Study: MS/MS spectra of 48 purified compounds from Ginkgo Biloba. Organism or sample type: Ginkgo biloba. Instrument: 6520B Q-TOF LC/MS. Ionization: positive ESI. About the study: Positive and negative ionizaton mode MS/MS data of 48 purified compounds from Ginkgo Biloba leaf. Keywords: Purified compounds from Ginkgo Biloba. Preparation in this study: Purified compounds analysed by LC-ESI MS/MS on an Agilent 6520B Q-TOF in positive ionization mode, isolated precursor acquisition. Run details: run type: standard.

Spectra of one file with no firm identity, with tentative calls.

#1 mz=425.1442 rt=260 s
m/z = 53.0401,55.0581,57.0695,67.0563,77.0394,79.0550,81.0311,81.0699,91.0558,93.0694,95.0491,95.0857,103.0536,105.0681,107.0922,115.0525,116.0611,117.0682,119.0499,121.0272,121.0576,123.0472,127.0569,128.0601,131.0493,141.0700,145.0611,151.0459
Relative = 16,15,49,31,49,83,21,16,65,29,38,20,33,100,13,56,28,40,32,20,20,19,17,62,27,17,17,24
Best ion formula, uncertain: C20H25O10+.

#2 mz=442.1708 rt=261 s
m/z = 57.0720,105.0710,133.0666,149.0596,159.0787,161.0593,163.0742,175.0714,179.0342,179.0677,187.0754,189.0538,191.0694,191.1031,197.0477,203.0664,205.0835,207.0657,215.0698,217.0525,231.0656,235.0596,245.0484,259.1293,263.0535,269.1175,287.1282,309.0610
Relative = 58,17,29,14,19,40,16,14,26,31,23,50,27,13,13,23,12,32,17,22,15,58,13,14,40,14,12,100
ion = -,-,-,C9H9O2+,-,C10H9O2+,-,-,C9H7O4+,-,C12H11O2+,C11H9O3+,C11H11O3+,-,C12H7NO2+•,-,-,C11H11O4+,C13H11O3+,-,C13H11O4+,C12H11O5+,-,-,-,C17H17O3+,C17H19O4+,C14H13O8+
Best ion formula, uncertain: C20H28NO10+.

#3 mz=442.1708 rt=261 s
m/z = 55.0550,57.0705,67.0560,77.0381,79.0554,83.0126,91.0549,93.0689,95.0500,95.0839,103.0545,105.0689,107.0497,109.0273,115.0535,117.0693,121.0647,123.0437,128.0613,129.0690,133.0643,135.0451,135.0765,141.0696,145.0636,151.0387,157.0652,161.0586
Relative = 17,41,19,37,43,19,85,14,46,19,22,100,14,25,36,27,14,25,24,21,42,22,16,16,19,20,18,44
ion = C4H7+,C4H9+,-,C6H5+,-,C4H3O2+,C7H7+,-,C6H7O+,-,C8H7+,C8H9+,C7H7O+,-,C9H7+,C9H9+,C8H9O+,C7H7O2+,C10H8+•,C10H9+,C9H9O+,-,-,C11H9+,-,C8H7O3+,C11H9O+,-
C20H28NO10+; most likely C20H24O10 as [M+NH4]+. No structure assigned.

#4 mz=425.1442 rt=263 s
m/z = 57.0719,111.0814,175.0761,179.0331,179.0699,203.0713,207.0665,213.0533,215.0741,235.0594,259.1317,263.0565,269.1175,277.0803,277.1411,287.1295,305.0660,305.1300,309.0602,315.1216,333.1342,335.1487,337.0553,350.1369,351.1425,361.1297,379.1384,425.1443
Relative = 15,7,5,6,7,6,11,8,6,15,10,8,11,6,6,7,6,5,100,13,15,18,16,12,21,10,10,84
ion = -,C7H11O+,C11H11O2+,C9H7O4+,C10H11O3+,C12H11O3+,-,-,-,C12H11O5+,-,-,C17H17O3+,-,-,-,C15H13O7+,-,C14H13O8+,-,C18H21O6+,C18H23O6+,C15H13O9+,C18H22O7+•,-,-,C19H23O8+,C20H25O10+ (precursor)
Best ion formula, uncertain: C20H25O10+. A better scan would help confirm this.

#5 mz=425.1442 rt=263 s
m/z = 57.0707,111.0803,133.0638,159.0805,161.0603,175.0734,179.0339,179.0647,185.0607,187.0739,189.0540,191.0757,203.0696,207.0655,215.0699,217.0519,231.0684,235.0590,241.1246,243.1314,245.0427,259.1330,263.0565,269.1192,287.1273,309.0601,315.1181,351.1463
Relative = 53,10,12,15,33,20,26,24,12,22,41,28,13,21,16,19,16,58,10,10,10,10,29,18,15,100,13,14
ion = C4H9+,C7H11O+,C9H9O+,C11H11O+,C10H9O2+,-,C9H7O4+,-,C12H9O2+,-,C11H9O3+,-,C12H11O3+,C11H11O4+,C13H11O3+,-,-,-,-,-,-,C16H19O3+,-,-,C17H19O4+,C14H13O8+,-,-
Best ion formula, uncertain: C20H25O10+.

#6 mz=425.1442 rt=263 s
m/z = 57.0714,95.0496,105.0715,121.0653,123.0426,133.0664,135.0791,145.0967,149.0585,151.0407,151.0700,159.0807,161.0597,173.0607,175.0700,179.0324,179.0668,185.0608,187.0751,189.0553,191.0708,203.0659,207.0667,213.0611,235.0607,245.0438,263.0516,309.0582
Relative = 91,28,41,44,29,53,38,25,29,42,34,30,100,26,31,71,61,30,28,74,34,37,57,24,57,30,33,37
Best ion formula, uncertain: C20H25O10+. A better scan would help confirm this.

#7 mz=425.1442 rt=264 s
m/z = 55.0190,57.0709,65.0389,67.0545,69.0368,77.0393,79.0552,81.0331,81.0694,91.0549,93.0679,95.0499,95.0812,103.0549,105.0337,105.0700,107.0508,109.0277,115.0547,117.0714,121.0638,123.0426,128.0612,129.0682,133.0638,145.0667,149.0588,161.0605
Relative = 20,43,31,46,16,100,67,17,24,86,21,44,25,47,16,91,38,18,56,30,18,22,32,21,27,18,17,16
ion = -,-,C5H5+,C5H7+,-,C6H5+,C6H7+,C5H5O+,C6H9+,C7H7+,-,C6H7O+,-,C8H7+,C7H5O+,C8H9+,-,C6H5O2+,C9H7+,-,-,-,C10H8+•,-,-,-,C9H9O2+,C10H9O2+
Best ion formula, uncertain: C20H25O10+.

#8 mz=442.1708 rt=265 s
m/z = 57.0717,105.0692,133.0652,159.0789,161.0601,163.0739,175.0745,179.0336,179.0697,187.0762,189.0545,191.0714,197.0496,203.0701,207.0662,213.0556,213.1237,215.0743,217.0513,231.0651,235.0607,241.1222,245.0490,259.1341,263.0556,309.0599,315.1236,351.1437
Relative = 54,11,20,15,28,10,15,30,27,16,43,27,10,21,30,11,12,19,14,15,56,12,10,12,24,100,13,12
ion = -,C8H9+,C9H9O+,-,C10H9O2+,-,C11H11O2+,C9H7O4+,C10H11O3+,C12H11O2+,C11H9O3+,-,-,C12H11O3+,-,C13H9O3+,-,-,-,C13H11O4+,C12H11O5+,C16H17O2+,-,-,C13H11O6+,C14H13O8+,C18H19O5+,C18H23O7+
C20H28NO10+; most likely C20H24O10 as [M+NH4]+. No structure assigned.

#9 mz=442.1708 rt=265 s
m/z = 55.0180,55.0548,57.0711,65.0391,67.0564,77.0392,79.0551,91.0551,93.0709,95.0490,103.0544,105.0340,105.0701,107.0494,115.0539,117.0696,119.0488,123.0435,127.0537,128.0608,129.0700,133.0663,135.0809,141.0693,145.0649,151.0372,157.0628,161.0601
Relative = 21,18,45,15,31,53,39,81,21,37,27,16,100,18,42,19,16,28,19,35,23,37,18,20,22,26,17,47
ion = C3H3O+,C4H7+,-,C5H5+,-,C6H5+,C6H7+,C7H7+,C7H9+,C6H7O+,C8H7+,C7H5O+,C8H9+,C7H7O+,C9H7+,C9H9+,C8H7O+,C7H7O2+,C10H7+,-,C10H9+,-,C9H11O+,C11H9+,C10H9O+,-,-,C10H9O2+
C20H28NO10+; most likely C20H24O10 as [M+NH4]+. No structure assigned.

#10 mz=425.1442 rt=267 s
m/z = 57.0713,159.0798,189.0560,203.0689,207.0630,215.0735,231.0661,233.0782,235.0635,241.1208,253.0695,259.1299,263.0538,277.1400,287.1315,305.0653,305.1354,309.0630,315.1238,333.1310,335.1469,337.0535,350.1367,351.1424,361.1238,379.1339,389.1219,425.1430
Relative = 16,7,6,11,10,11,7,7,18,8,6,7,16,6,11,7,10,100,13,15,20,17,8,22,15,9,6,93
Best ion formula, uncertain: C20H25O10+. A better scan would help confirm this.

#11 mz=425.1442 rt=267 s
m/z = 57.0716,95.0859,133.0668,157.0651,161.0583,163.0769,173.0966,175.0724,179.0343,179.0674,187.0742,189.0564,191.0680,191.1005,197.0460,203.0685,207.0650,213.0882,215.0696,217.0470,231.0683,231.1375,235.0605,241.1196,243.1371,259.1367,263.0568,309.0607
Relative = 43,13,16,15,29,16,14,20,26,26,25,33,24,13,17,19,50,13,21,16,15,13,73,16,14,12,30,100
Best ion formula, uncertain: C20H25O10+. A better scan would help confirm this.

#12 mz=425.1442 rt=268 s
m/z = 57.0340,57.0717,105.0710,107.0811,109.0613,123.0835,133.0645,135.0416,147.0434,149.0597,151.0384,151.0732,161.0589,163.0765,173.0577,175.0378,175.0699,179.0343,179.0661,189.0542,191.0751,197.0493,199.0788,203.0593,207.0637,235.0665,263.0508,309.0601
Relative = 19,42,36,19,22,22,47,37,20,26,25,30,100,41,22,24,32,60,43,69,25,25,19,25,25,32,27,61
Best ion formula, uncertain: C20H25O10+. A better scan would help confirm this.

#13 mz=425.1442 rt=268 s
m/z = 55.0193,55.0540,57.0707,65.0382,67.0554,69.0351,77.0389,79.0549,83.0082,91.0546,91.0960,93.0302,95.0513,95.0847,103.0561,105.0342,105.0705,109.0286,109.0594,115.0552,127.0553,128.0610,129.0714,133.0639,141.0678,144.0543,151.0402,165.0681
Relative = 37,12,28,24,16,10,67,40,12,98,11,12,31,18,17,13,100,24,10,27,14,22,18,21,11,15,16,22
ion = -,C4H7+,C4H9+,C5H5+,-,-,C6H5+,C6H7+,-,C7H7+,-,-,-,C7H11+,-,C7H5O+,C8H9+,C6H5O2+,-,C9H7+,-,-,-,C9H9O+,-,-,-,-
Best ion formula, uncertain: C20H25O10+.

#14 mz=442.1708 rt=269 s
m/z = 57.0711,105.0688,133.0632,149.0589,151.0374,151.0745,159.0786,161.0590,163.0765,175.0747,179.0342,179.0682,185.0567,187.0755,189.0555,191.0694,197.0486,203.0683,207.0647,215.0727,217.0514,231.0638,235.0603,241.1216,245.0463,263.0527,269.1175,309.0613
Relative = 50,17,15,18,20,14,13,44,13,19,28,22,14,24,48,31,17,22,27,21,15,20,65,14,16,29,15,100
ion = -,-,-,C9H9O2+,-,C9H11O2+,-,C10H9O2+,-,C11H11O2+,C9H7O4+,-,-,C12H11O2+,C11H9O3+,C11H11O3+,-,-,C11H11O4+,C16H9N+•,-,-,C12H11O5+,C16H17O2+,-,-,C17H17O3+,C14H13O8+
Best ion formula, uncertain: C20H28NO10+.

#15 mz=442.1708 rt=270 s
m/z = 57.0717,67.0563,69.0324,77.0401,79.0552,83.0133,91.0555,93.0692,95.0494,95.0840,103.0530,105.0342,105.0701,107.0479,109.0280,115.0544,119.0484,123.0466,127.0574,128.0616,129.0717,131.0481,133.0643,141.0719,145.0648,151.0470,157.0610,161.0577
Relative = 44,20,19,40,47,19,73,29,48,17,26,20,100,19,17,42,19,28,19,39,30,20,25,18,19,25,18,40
Best ion formula, uncertain: C20H28NO10+. A better scan would help confirm this.
